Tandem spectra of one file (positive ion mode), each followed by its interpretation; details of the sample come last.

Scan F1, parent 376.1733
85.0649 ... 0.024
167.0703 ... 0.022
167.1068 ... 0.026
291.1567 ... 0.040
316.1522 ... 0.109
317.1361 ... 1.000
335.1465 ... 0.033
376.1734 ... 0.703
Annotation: Tentative composition C18H27NNaO6+. Another ion of the same compound would help confirm this. (p = 0.89). Eluted at 6.5 min.
Peak formulas, by exact mass: m/z 291.1567 C15H24NaO4+ (C3H3NO2 lost); m/z 316.1522 C16H23NNaO4+ (C2H4O2 lost); m/z 317.1361 C16H22NaO5+ (C2H5NO lost); m/z 376.1734 C18H27NNaO6+ precursor

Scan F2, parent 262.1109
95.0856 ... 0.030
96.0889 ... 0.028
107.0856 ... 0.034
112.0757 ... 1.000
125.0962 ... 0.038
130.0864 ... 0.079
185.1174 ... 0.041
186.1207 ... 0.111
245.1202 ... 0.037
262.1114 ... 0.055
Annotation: Tentative composition C11H20NO4S+. (p = 0.61). Eluted at 6.8 min.
Peak formulas, by exact mass: m/z 112.0757 C6H10NO+; m/z 130.0864 C6H12NO2+; m/z 185.1174 C10H17O3+ (CH3NOS lost); m/z 262.1114 C11H20NO4S+ precursor

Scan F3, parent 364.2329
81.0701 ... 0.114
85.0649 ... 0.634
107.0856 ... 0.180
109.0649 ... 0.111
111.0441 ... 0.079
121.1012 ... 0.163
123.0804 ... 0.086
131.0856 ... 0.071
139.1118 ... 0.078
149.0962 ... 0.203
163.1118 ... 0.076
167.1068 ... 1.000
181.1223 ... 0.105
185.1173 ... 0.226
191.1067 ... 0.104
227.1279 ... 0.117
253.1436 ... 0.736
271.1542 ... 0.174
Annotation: Tentative composition C17H34NO7+. (p = 0.57). Eluted at 7.5 min.
Peak formulas, by exact mass: m/z 81.0701 C6H9+; m/z 85.0649 C5H9O+; m/z 107.0856 C8H11+; m/z 109.0649 C7H9O+; m/z 111.0441 C6H7O2+; m/z 121.1012 C9H13+; m/z 123.0804 C8H11O+; m/z 131.0856 C10H11+; m/z 139.1118 C9H15O+; m/z 149.0962 C10H13O+; m/z 163.1118 C11H15O+; m/z 167.1068 C10H15O2+; m/z 181.1223 C11H17O2+; m/z 185.1173 C10H17O3+; m/z 191.1067 C12H15O2+; m/z 253.1436 C14H21O4+; m/z 271.1542 C14H23O5+ (C3H11NO2 lost)

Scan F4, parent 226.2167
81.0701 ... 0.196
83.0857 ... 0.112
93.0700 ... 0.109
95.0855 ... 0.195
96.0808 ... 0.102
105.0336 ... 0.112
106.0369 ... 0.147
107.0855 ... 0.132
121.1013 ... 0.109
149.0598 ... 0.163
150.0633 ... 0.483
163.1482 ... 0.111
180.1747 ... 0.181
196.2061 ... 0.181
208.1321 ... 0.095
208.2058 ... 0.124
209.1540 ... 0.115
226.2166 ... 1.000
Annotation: Tentative composition C14H28NO+. (p = 0.61). Eluted at 7.7 min.
Peak formulas, by exact mass: m/z 81.0701 C6H9+; m/z 83.0857 C6H11+; m/z 93.0700 C7H9+; m/z 95.0855 C7H11+; m/z 96.0808 C6H10N+; m/z 107.0855 C8H11+; m/z 121.1013 C9H13+; m/z 163.1482 C12H19+ (C2H9NO lost); m/z 180.1747 C12H22N+ (C2H6O lost); m/z 196.2061 C13H26N+ (CH2O lost); m/z 208.2058 C14H26N+ (H2O lost); m/z 226.2166 C14H28NO+ precursor

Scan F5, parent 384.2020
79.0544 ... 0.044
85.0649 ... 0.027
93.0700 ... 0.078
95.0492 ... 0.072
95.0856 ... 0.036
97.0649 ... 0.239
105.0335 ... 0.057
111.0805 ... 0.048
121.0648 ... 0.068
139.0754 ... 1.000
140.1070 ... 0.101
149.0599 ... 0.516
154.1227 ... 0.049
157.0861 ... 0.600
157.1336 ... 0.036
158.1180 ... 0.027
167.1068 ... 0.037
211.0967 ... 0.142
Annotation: Tentative composition C19H30NO7+. (p = 0.71). Eluted at 8.3 min.
Peak formulas, by exact mass: m/z 79.0544 C6H7+; m/z 93.0700 C7H9+; m/z 95.0492 C6H7O+; m/z 97.0649 C6H9O+; m/z 105.0335 C7H5O+; m/z 111.0805 C7H11O+; m/z 121.0648 C8H9O+; m/z 139.0754 C8H11O2+; m/z 140.1070 C8H14NO+; m/z 149.0599 C9H9O2+; m/z 154.1227 C9H16NO+; m/z 157.0861 C8H13O3+; m/z 211.0967 C11H15O4+

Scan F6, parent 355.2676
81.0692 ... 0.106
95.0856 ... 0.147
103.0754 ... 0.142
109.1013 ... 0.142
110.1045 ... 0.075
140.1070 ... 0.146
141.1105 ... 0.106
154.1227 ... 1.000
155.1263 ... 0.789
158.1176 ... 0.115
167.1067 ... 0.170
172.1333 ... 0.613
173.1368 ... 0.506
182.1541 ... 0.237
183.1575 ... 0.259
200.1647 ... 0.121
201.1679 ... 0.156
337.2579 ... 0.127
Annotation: The ion is C20H36NO4+. What was isolated is the M+1 isotope of that ion. (p = 0.97). Eluted at 9.3 min.

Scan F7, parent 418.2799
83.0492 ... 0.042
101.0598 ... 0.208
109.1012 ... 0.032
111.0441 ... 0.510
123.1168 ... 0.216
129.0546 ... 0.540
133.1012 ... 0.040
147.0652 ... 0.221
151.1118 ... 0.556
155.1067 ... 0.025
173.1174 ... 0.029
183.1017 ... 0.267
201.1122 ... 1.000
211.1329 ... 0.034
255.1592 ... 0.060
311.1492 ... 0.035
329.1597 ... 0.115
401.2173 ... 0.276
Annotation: Ion C21H40NO7+, likely [M+NH4]+ of C21H36O7; structure open. (p = 0.90). Eluted at 9.6 min.
Peak formulas, by exact mass: m/z 83.0492 C5H7O+; m/z 101.0598 C5H9O2+; m/z 111.0441 C6H7O2+; m/z 123.1168 C9H15+; m/z 129.0546 C6H9O3+; m/z 147.0652 C6H11O4+; m/z 151.1118 C10H15O+; m/z 183.1017 C10H15O3+; m/z 201.1122 C10H17O4+; m/z 255.1592 C14H23O4+

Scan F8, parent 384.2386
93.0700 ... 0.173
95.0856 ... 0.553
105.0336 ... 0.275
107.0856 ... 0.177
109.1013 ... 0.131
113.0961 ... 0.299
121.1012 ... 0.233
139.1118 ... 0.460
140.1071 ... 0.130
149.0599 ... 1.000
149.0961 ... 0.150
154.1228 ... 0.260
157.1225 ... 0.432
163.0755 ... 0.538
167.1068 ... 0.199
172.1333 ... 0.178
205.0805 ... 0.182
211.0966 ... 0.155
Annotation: Tentative composition C20H34NO6+. Another ion of the same compound would help confirm this. (p = 0.59). Eluted at 10.0 min.
Peak formulas, by exact mass: m/z 93.0700 C7H9+; m/z 95.0856 C7H11+; m/z 105.0336 C7H5O+; m/z 107.0856 C8H11+; m/z 109.1013 C8H13+; m/z 113.0961 C7H13O+; m/z 121.1012 C9H13+; m/z 139.1118 C9H15O+; m/z 140.1071 C8H14NO+; m/z 149.0599 C9H9O2+; m/z 149.0961 C10H13O+; m/z 154.1228 C9H16NO+; m/z 157.1225 C9H17O2+; m/z 163.0755 C10H11O2+; m/z 167.1068 C10H15O2+; m/z 172.1333 C9H18NO2+; m/z 211.0966 C11H15O4+

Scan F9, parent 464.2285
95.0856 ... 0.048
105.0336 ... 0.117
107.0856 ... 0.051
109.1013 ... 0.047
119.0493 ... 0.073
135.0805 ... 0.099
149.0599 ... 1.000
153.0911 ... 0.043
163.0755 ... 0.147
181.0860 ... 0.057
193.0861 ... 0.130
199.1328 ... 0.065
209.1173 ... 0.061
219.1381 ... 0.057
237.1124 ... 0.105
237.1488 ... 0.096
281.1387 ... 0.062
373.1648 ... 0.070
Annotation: Tentative composition C24H34NO8+. (p = 0.57). Eluted at 10.1 min.
Peak formulas, by exact mass: m/z 95.0856 C7H11+; m/z 105.0336 C7H5O+; m/z 107.0856 C8H11+; m/z 109.1013 C8H13+; m/z 119.0493 C8H7O+; m/z 135.0805 C9H11O+; m/z 149.0599 C9H9O2+; m/z 153.0911 C9H13O2+; m/z 163.0755 C10H11O2+; m/z 181.0860 C10H13O3+; m/z 193.0861 C11H13O3+; m/z 199.1328 C11H19O3+; m/z 209.1173 C12H17O3+; m/z 219.1381 C14H19O2+; m/z 237.1124 C13H17O4+; m/z 237.1488 C14H21O3+; m/z 281.1387 C15H21O5+; m/z 373.1648 C21H25O6+ (C3H9NO2 lost)

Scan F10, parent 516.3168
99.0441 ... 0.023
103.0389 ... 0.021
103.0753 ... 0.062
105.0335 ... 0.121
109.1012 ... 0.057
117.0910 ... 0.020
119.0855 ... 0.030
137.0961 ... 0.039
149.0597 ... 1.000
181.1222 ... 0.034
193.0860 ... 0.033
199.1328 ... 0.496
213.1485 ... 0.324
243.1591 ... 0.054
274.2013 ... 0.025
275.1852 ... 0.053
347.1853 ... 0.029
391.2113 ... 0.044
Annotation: Tentative composition C26H46NO9+. (p = 0.77). Eluted at 10.3 min.
Peak formulas, by exact mass: m/z 103.0753 C5H11O2+; m/z 105.0335 C7H5O+; m/z 109.1012 C8H13+; m/z 149.0597 C9H9O2+; m/z 199.1328 C11H19O3+; m/z 213.1485 C12H21O3+; m/z 243.1591 C13H23O4+; m/z 275.1852 C14H27O5+

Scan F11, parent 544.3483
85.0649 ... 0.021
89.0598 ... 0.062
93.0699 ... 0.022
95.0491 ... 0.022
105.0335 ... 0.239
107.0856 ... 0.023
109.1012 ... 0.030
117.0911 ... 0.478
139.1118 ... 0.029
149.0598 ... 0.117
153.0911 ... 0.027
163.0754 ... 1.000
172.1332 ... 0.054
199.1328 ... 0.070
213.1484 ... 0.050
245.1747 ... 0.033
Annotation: Tentative composition C28H50NO9+. (p = 0.54). Eluted at 10.3 min.
Peak formulas, by exact mass: m/z 89.0598 C4H9O2+; m/z 105.0335 C7H5O+; m/z 117.0911 C6H13O2+; m/z 149.0598 C9H9O2+; m/z 163.0754 C10H11O2+; m/z 172.1332 C9H18NO2+; m/z 199.1328 C11H19O3+; m/z 213.1484 C12H21O3+

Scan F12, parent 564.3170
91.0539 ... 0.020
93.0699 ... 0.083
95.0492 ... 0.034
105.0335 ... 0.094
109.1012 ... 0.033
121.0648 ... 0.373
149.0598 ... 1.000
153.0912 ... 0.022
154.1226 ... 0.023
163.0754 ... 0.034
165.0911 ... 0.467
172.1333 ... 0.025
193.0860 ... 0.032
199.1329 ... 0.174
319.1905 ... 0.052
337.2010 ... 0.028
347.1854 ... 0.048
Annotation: Tentative composition C30H46NO9+. (p = 0.81). Eluted at 10.3 min.
Peak formulas, by exact mass: m/z 93.0699 C7H9+; m/z 105.0335 C7H5O+; m/z 121.0648 C8H9O+; m/z 149.0598 C9H9O2+; m/z 165.0911 C10H13O2+; m/z 199.1329 C11H19O3+; m/z 319.1905 C19H27O4+; m/z 347.1854 C20H27O5+

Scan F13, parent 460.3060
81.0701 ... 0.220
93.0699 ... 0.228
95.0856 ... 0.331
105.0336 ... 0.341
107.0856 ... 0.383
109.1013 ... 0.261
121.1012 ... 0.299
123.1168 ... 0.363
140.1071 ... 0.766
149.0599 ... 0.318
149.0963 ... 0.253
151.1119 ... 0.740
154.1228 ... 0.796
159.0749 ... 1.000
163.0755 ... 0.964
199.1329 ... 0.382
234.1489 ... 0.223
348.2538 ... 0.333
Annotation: The ion is C27H42NO5+. (p = 0.96). Eluted at 10.4 min.
Peak formulas, by exact mass: m/z 81.0701 C6H9+; m/z 93.0699 C7H9+; m/z 95.0856 C7H11+; m/z 105.0336 C7H5O+; m/z 107.0856 C8H11+; m/z 109.1013 C8H13+; m/z 121.1012 C9H13+; m/z 123.1168 C9H15+; m/z 140.1071 C8H14NO+; m/z 149.0599 C9H9O2+; m/z 149.0963 C10H13O+; m/z 151.1119 C10H15O+; m/z 154.1228 C9H16NO+; m/z 163.0755 C10H11O2+; m/z 199.1329 C11H19O3+; m/z 234.1489 C14H20NO2+; m/z 348.2538 C21H34NO3+

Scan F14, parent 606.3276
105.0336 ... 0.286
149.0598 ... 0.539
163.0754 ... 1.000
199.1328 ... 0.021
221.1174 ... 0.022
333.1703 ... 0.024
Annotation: Tentative composition C32H48NO10+. (p = 0.55). Eluted at 10.5 min.
Peak formulas, by exact mass: m/z 105.0336 C7H5O+; m/z 149.0598 C9H9O2+; m/z 163.0754 C10H11O2+

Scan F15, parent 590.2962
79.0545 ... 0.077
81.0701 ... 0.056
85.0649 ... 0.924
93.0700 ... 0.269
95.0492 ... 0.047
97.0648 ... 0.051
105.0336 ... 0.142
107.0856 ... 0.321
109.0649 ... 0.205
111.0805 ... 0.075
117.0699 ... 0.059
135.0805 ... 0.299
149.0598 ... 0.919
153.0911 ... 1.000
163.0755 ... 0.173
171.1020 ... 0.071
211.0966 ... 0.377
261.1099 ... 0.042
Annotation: Tentative formulas, best first: C31H44NO10+ (score 0.84, explains 98%). The first would be C31H40O10 as [M+NH4]+. If C31H44NO10+: fragments: 211.0966 C11H15O4+, 171.1020 C9H15O3+, 163.0755 C10H11O2+, 153.0911 C9H13O2+, 149.0598 C9H9O2+, 135.0805 C9H11O+, 117.0699 C9H9+, 111.0805 C7H11O+, 109.0649 C7H9O+, 107.0856 C8H11+, 105.0336 C7H5O+, 97.0648 C6H9O+, 95.0492 C6H7O+, 93.0700 C7H9+, 85.0649 C5H9O+, 81.0701 C6H9+, 79.0545 C6H7+. Eluted at 10.5 min.

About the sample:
Source given for the study: environmental samples
MS platform: Q Exactive
Study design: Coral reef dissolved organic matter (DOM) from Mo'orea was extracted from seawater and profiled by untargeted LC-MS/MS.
Setting: coral reef, Mo'orea
Material: seawater DOM (PPL extract)
Method: Q Exactive LC-MS/MS, PPL extract
Project: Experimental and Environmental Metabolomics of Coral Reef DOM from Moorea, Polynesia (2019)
